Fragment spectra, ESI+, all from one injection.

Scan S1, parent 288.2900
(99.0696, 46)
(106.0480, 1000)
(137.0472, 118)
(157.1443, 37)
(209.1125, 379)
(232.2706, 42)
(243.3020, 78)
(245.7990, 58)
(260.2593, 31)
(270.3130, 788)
Tentative composition C17H38NO2+. A better scan would help confirm this. Some main peaks are unassigned, so the spectrum may be mixed. Eluted at 7.7 min.

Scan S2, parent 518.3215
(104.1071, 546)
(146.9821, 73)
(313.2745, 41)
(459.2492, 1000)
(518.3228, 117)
Likely the lipid LPC 16:0 (C24H50NO7P, [M+Na]+). Estimated probability 0.73. Eluted at 7.7 min.
Peaks:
- 104.1071 C5H14NO+
- 146.9821 C2H5NaO4P+
- 313.2745 C19H37O3+
- 459.2492 C21H41NaO7P+ (loss of C3H9N)
- 518.3228 C24H50NNaO7P+ precursor

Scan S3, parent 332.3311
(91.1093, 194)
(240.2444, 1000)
Tentative composition C23H42N+. A better scan would help confirm this. Some main peaks are unassigned, so the spectrum may be mixed. Eluted at 7.8 min.

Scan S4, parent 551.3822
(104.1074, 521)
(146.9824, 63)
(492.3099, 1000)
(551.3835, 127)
Tentative composition C32H52N2NaO4+. Another ion of the same compound would help confirm this. Estimated probability 0.66. Eluted at 7.9 min.
Peaks:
- 104.1074 C5H14NO+
- 492.3099 C29H43NNaO4+ (loss of C3H9N)
- 551.3835 C32H52N2NaO4+ precursor

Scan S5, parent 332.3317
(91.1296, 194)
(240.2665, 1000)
The ion is C23H42N+. A better scan would help confirm this. Eluted at 7.9 min.

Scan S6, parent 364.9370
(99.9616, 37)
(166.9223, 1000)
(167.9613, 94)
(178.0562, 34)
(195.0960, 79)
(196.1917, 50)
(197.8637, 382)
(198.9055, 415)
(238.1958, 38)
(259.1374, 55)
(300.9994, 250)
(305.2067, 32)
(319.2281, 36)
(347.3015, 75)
Likely inorganic or metal-containing ion. A better scan would help confirm this. Estimated probability 0.78. Eluted at 8.0 min.

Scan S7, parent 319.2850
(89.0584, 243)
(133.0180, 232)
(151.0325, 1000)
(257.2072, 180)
The ion is C18H39O4+. A better scan would help confirm this. Some main peaks are unassigned, so the spectrum may be mixed. Eluted at 8.0 min.

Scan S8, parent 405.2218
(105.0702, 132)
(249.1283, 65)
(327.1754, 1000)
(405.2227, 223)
Tentative composition C30H29O+. Estimated probability 0.67. Eluted at 8.0 min.
Peaks:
- 105.0702 C8H9+
- 249.1283 C18H17O+
- 327.1754 C24H23O+ (loss of C6H6)
- 405.2227 C30H29O+ precursor

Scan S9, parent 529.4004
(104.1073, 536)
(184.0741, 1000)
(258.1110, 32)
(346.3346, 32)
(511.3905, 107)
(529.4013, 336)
Neutral losses: H2O to 511.3905. Ranked ion formulas (unconfirmed): C32H53N2O4+ (score 0.90, explains 93%). The first would be C32H52N2O4 as [M+H]+. If C32H53N2O4+: main product ions: 511.3905 C32H51N2O3+, 104.1073 C5H14NO+. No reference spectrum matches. Eluted at 8.0 min.

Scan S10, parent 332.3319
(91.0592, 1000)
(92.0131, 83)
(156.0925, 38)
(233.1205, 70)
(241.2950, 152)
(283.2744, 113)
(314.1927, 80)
Tentative composition C23H42N+. Eluted at 8.1 min.

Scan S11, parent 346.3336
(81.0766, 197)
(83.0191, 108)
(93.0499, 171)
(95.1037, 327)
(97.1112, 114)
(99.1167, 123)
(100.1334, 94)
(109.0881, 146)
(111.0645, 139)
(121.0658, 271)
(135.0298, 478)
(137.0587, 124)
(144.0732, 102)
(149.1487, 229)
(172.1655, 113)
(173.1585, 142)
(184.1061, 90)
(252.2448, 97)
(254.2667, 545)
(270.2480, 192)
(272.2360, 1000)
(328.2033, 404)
Fragments with one fitting formula: 99.1167 C7H15+. Formula: undetermined. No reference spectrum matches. Eluted at 8.1 min.

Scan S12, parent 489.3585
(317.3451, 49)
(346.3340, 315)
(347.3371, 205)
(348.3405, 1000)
The ion is C30H49O5+. A better scan would help confirm this. Estimated probability 0.90. Eluted at 8.1 min.
Structure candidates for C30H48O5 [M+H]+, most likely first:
- 11% bayogenin, CC1(C)CCC2(C(=O)O)CCC3(C)C(=CCC4C5(C)CC(O)C(O)C(C)(CO)C5CCC43C)C2C1
- 89% other

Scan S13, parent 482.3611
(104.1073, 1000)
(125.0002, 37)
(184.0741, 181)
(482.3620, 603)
Likely the lipid LPC O-16:0 (C24H52NO6P, [M+H]+). Estimated probability 0.84. Eluted at 8.4 min.
Peaks:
- 104.1073 C5H14NO+
- 184.0741 C5H15NO4P+
- 482.3620 C24H53NO6P+ precursor

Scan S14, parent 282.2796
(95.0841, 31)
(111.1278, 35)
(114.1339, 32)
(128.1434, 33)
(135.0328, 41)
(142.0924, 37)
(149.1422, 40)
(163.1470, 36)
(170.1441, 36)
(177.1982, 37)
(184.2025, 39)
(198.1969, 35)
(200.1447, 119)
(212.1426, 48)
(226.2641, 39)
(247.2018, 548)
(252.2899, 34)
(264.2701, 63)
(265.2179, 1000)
Tentative composition C18H36NO+. Some main peaks are unassigned, so the spectrum may be mixed. Eluted at 8.6 min.

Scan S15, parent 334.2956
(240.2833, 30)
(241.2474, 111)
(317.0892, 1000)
Tentative composition C18H40NO4+. Another ion of the same compound would help confirm this. Some main peaks are unassigned, so the spectrum may be mixed. Eluted at 8.7 min.

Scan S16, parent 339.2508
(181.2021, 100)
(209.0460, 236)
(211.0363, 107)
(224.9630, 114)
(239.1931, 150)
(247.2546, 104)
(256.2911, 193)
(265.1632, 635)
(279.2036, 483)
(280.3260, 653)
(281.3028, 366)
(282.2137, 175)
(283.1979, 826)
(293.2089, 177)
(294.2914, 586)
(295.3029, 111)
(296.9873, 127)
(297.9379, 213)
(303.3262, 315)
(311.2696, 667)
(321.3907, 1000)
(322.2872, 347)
The ion is C18H36NaO4+. Another ion of the same compound would help confirm this. Some main peaks are unassigned, so the spectrum may be mixed. Eluted at 8.7 min.

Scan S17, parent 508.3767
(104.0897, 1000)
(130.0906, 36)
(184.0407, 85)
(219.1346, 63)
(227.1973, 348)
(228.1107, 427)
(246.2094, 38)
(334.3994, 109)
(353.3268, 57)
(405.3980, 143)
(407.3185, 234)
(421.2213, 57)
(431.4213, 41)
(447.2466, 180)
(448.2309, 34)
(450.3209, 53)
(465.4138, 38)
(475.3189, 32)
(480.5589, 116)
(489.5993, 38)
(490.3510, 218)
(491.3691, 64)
Tentative composition C26H55NO6P+. A better scan would help confirm this. Eluted at 8.7 min.

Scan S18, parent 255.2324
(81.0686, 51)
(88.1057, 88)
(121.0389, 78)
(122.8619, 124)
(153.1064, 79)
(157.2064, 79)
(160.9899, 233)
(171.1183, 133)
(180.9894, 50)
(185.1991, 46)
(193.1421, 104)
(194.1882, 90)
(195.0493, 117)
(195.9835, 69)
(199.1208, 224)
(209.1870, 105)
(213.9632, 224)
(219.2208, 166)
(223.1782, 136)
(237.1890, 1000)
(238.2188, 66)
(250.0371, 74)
The ion is C16H31O2+. A better scan would help confirm this. Some main peaks are unassigned, so the spectrum may be mixed. Eluted at 8.7 min.

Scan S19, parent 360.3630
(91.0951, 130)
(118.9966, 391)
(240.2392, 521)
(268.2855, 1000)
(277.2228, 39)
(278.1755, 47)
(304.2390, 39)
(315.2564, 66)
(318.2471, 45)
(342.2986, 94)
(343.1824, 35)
Tentative composition C25H46N+. Some main peaks are unassigned, so the spectrum may be mixed. Eluted at 8.8 min.

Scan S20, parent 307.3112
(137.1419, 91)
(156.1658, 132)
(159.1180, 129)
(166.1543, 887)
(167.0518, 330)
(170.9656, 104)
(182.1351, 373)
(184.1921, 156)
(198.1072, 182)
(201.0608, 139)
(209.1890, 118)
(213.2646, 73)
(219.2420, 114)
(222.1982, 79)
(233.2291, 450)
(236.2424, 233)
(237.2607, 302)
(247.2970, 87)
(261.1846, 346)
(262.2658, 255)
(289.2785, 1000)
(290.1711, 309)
C20H39N2+; most likely C20H38N2 as [M+H]+. No structure assigned. Some main peaks are unassigned, so the spectrum may be mixed. Eluted at 8.8 min.

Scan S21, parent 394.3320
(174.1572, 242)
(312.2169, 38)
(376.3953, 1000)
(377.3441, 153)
Tentative composition C24H44NO3+. A better scan would help confirm this. Some main peaks are unassigned, so the spectrum may be mixed. Eluted at 8.8 min.

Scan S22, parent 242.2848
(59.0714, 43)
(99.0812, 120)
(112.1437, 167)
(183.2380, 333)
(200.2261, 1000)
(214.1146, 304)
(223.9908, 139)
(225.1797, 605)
The ion is C16H36N+. Some main peaks are unassigned, so the spectrum may be mixed. Eluted at 8.9 min.

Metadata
Species: Homo sapiens
Acquired on: LTQ Orbitrap Velos
Material: cells
Strain: HEK293T-ACE2
Treatment: SARS-CoV-2 infection (USA-WA1/2020)
Dataset: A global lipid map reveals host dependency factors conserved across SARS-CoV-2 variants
